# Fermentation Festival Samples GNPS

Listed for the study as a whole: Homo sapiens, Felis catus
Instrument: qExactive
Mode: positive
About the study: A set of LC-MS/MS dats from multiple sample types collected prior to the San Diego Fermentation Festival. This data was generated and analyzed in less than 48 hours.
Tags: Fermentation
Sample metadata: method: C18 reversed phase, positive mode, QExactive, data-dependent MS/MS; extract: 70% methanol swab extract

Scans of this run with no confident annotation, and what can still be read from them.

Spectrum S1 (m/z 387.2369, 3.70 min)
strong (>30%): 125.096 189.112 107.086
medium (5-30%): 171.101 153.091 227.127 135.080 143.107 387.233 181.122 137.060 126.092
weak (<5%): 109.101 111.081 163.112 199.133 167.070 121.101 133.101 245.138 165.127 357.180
Low-mass fragments fit 171.101 C9H15O3+, 143.107 C8H15O2+, 135.080 C9H11O+, 126.092 C7H12NO+, 125.096 C8H13O+, 107.086 C8H11+.

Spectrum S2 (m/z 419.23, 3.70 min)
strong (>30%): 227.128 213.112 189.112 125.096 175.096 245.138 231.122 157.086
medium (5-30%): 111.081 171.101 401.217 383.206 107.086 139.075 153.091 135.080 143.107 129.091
Low-mass fragments fit 171.101 C9H15O3+, 157.086 C8H13O3+, 143.107 C8H15O2+, 135.080 C9H11O+, 129.091 C7H13O2+, 125.096 C8H13O+, 111.081 C7H11O+, 107.086 C8H11+.

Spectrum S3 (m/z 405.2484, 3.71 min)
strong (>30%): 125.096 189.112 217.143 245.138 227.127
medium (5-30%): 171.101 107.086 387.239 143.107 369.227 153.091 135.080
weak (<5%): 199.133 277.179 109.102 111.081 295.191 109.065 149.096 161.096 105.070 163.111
Low-mass fragments fit 171.101 C9H15O3+, 143.107 C8H15O2+, 135.080 C9H11O+, 125.096 C8H13O+, 107.086 C8H11+.

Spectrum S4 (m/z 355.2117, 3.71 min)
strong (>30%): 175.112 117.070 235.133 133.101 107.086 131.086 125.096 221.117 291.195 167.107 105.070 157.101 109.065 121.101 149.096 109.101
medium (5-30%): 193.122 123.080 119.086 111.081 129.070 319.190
Low-mass fragments fit 167.107 C10H15O2+, 149.096 C10H13O+, 133.101 C10H13+, 131.086 C10H11+, 129.070 C10H9+, 125.096 C8H13O+, 123.080 C8H11O+, 119.086 C9H11+, 117.070 C9H9+, 111.081 C7H11O+, 109.101 C8H13+, 109.065 C7H9O+, 107.086 C8H11+, 105.070 C8H9+.

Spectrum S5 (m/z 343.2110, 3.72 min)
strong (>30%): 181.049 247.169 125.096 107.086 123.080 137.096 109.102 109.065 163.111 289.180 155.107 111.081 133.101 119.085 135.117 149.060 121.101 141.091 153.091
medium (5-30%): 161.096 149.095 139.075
Low-mass fragments fit 163.111 C11H15O+, 155.107 C9H15O2+, 141.091 C8H13O2+, 137.096 C9H13O+, 135.117 C10H15+, 133.101 C10H13+, 125.096 C8H13O+, 123.080 C8H11O+, 119.085 C9H11+, 111.081 C7H11O+, 109.102 C8H13+, 109.065 C7H9O+, 107.086 C8H11+.

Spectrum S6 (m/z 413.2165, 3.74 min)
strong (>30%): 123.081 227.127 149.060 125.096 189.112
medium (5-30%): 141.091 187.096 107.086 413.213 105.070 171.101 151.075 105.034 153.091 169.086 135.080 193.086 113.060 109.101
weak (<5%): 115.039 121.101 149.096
Low-mass fragments fit 171.101 C9H15O3+, 141.091 C8H13O2+, 135.080 C9H11O+, 125.096 C8H13O+, 123.081 C8H11O+, 113.060 C6H9O2+, 109.101 C8H13+, 107.086 C8H11+, 105.070 C8H9+.

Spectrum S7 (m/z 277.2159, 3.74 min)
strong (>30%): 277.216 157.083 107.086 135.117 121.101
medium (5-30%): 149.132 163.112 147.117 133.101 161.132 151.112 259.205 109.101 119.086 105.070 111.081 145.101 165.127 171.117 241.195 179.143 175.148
Low-mass fragments fit 165.127 C11H17O+, 163.112 C11H15O+, 161.132 C12H17+, 151.112 C10H15O+, 149.132 C11H17+, 147.117 C11H15+, 145.101 C11H13+, 135.117 C10H15+, 133.101 C10H13+, 119.086 C9H11+, 111.081 C7H11O+, 109.101 C8H13+, 107.086 C8H11+, 105.070 C8H9+.

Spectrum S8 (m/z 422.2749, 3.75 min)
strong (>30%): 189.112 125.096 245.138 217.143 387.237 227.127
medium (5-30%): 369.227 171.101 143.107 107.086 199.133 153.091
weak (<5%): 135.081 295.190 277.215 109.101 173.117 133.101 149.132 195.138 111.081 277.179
Low-mass fragments fit 171.101 C9H15O3+, 143.107 C8H15O2+, 125.096 C8H13O+, 107.086 C8H11+.

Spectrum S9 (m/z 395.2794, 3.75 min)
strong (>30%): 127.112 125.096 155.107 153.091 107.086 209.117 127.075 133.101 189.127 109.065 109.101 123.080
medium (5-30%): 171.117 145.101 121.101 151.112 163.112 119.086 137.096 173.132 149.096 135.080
Low-mass fragments fit 173.132 C13H17+, 171.117 C13H15+, 163.112 C11H15O+, 155.107 C9H15O2+, 151.112 C10H15O+, 149.096 C10H13O+, 145.101 C11H13+, 137.096 C9H13O+, 135.080 C9H11O+, 133.101 C10H13+, 127.112 C8H15O+, 127.075 C7H11O2+, 125.096 C8H13O+, 123.080 C8H11O+, 119.086 C9H11+, 109.101 C8H13+, 109.065 C7H9O+, 107.086 C8H11+.

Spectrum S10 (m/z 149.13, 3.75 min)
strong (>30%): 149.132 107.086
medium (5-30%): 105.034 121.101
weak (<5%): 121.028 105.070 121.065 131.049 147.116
Unknown.

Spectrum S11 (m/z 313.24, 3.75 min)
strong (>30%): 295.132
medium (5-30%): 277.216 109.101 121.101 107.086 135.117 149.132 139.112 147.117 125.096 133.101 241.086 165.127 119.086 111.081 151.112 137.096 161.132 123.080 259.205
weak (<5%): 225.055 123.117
Low-mass fragments fit 149.132 C11H17+, 135.117 C10H15+, 111.081 C7H11O+, 109.101 C8H13+, 107.086 C8H11+.

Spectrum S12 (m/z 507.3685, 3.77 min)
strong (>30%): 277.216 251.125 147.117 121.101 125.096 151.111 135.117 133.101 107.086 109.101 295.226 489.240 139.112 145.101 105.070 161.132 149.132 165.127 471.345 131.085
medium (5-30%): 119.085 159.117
Low-mass fragments fit 165.127 C11H17O+, 161.132 C12H17+, 159.117 C12H15+, 151.111 C10H15O+, 149.132 C11H17+, 147.117 C11H15+, 145.101 C11H13+, 139.112 C9H15O+, 135.117 C10H15+, 133.101 C10H13+, 131.085 C10H11+, 125.096 C8H13O+, 119.085 C9H11+, 109.101 C8H13+, 107.086 C8H11+, 105.070 C8H9+.

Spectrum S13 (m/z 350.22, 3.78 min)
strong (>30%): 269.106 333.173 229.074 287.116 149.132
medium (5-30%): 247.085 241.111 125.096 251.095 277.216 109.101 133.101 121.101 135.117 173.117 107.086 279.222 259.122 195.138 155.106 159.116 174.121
Low-mass fragments fit 173.117 C9H17O3+, 159.116 C12H15+, 155.106 C9H15O2+, 149.132 C11H17+, 135.117 C10H15+, 133.101 C10H13+, 125.096 C8H13O+, 109.101 C8H13+, 107.086 C8H11+.

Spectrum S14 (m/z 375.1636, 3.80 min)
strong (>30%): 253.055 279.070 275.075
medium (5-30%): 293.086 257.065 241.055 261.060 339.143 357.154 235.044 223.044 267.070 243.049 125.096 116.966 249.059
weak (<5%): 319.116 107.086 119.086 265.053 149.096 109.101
Low-mass fragments fit 125.096 C8H13O+.

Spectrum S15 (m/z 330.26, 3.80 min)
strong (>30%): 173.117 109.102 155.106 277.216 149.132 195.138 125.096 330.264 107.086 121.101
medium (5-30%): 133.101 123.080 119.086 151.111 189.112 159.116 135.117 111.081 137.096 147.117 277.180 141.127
Low-mass fragments fit 125.096 C8H13O+, 123.080 C8H11O+, 119.086 C9H11+, 111.081 C7H11O+, 109.102 C8H13+, 107.086 C8H11+.
